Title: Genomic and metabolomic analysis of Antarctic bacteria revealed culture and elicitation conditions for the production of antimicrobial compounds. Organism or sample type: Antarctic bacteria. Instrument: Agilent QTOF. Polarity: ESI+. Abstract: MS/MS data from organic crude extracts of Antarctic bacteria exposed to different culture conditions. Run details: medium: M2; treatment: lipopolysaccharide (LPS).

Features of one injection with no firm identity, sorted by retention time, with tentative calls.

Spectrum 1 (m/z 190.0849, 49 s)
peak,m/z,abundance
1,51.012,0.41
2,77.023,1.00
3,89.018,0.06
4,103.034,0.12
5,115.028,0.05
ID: The ion is C11H12NO2+. This scan alone may not settle the call. Some main peaks are unassigned, so the spectrum may be mixed.

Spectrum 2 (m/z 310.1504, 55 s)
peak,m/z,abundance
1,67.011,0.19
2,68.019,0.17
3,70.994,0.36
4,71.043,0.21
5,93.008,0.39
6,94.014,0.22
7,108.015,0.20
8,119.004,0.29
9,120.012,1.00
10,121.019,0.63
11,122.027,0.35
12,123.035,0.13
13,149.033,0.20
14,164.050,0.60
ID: The ion is C13H20N5O4+. This scan alone may not settle the call. Some main peaks are unassigned, so the spectrum may be mixed.

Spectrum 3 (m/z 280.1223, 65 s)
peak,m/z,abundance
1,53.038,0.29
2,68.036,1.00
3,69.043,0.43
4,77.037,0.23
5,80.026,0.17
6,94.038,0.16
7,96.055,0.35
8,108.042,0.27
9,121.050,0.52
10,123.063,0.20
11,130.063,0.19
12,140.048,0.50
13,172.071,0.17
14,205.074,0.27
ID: No formula scored well. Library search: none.

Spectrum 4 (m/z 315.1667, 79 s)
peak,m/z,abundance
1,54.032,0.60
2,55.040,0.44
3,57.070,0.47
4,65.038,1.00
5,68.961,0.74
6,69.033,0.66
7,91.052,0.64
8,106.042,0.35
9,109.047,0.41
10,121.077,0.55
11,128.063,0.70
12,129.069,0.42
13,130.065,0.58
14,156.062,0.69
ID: By mass alone: 130.065 C9H8N+, 57.070 C4H9+. Commonly read as 130.065 (indole methylene), though other structures fit. No formula scored well. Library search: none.

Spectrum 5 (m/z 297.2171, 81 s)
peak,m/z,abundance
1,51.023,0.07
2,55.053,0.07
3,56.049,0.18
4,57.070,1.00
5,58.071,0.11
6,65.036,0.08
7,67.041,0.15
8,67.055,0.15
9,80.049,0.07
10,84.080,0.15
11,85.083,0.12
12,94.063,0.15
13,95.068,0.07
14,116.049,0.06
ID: By mass alone: 84.080 C5H10N+, 67.055 C5H7+, 57.070 C4H9+, 56.049 C3H6N+, 55.053 C4H7+, 51.023 C4H3+. Commonly read as 84.080 (lysine or pipecolate immonium), though other structures fit. Ranked ion formulas (unconfirmed): C16H29N2O3+, score 0.30. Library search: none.

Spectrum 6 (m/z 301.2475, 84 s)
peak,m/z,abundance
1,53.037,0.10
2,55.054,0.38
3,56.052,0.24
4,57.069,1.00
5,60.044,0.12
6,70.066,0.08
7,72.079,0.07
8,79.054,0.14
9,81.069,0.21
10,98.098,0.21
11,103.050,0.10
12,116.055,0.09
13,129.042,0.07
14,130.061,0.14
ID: Ion formula probably C16H33N2O3+. Estimated probability 0.58.
Assigned peaks: m/z 103.050 C3H7N2O2+; m/z 98.098 C6H12N+; m/z 81.069 C6H9+; m/z 79.054 C6H7+; m/z 72.079 C4H10N+; m/z 70.066 C4H8N+; m/z 60.044 C2H6NO+; m/z 57.069 C4H9+; m/z 55.054 C4H7+; m/z 53.037 C4H5+

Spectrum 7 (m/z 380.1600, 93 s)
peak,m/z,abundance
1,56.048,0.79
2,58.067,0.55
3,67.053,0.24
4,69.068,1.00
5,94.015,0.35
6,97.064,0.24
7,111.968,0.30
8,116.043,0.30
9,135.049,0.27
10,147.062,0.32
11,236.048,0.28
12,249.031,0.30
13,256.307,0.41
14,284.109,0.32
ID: By mass alone: 56.048 C3H6N+. No formula scored well. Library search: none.

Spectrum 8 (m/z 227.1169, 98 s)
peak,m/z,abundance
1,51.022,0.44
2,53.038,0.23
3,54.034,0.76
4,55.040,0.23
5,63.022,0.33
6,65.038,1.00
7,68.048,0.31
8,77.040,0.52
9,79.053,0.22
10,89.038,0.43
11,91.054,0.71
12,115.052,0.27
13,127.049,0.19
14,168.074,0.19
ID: Ion formula probably C14H15N2O+. Estimated probability 0.60.
Assigned peaks: m/z 115.052 C9H7+; m/z 91.054 C7H7+; m/z 89.038 C7H5+; m/z 79.053 C6H7+; m/z 77.040 C6H5+; m/z 68.048 C4H6N+; m/z 65.038 C5H5+; m/z 63.022 C5H3+; m/z 54.034 C3H4N+; m/z 53.038 C4H5+; m/z 51.022 C4H3+

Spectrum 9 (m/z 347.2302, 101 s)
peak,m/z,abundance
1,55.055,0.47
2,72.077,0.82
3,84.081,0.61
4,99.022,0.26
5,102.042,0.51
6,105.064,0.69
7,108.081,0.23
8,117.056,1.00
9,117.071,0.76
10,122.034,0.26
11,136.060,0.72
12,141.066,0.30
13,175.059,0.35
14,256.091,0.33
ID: By mass alone: 108.081 C7H10N+, 105.064 C3H9N2O2+, 84.081 C5H10N+, 55.055 C4H7+. Commonly read as 84.081 (lysine or pipecolate immonium), though other structures fit. No formula scored well. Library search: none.

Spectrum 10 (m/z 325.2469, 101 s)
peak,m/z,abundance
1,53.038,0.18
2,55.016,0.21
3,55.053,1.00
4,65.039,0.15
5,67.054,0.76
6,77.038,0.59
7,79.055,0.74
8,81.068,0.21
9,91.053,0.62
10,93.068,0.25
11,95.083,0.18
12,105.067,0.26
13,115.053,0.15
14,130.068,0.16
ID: Ion formula probably C18H33N2O3+. The call may need more than this one scan. Estimated probability 0.57.
Assigned peaks: m/z 115.053 C9H7+; m/z 93.068 C7H9+; m/z 91.053 C7H7+; m/z 79.055 C6H7+; m/z 77.038 C6H5+; m/z 67.054 C5H7+; m/z 65.039 C5H5+; m/z 55.053 C4H7+; m/z 55.016 C3H3O+; m/z 53.038 C4H5+

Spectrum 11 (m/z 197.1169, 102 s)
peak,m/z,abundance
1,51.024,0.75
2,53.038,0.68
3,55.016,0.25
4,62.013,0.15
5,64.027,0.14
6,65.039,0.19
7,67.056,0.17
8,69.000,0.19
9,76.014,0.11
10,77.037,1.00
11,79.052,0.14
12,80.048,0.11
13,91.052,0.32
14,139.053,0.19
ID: C11H17O3+; most likely C11H16O3 as [M+H]+. No structure assigned. Estimated probability 0.79.
Assigned peaks: m/z 77.037 C6H5+; m/z 67.056 C5H7+; m/z 65.039 C5H5+; m/z 55.016 C3H3O+; m/z 53.038 C4H5+; m/z 51.024 C4H3+

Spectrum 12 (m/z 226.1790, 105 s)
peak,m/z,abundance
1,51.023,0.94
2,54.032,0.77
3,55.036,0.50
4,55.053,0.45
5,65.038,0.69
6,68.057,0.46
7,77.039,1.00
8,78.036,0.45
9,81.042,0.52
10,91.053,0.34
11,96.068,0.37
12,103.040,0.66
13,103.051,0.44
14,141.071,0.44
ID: Ion formula probably C13H24NO2+.

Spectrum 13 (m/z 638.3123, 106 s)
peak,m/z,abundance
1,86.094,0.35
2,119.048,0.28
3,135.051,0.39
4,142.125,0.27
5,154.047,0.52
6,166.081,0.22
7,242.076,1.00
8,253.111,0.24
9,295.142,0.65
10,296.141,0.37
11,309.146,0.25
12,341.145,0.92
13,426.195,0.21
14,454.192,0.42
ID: No formula scored well. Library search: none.

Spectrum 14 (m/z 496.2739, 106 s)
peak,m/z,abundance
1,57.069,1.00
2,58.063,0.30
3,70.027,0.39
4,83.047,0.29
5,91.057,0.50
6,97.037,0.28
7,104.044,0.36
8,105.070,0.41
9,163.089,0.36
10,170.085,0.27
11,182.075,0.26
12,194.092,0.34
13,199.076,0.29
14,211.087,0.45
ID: By mass alone: 105.070 C8H9+, 70.027 C3H4NO+, 58.063 C3H8N+, 57.069 C4H9+. No formula scored well. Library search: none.

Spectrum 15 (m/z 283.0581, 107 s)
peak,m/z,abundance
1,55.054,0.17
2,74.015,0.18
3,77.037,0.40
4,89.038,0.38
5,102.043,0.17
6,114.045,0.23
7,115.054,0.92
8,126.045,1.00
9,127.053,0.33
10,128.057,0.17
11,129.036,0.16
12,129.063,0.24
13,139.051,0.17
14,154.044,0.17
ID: Ion formula probably C16H11O5+. This scan alone may not settle the call. Estimated probability 0.89.
Assigned peaks: m/z 127.053 C10H7+; m/z 115.054 C9H7+; m/z 89.038 C7H5+; m/z 77.037 C6H5+
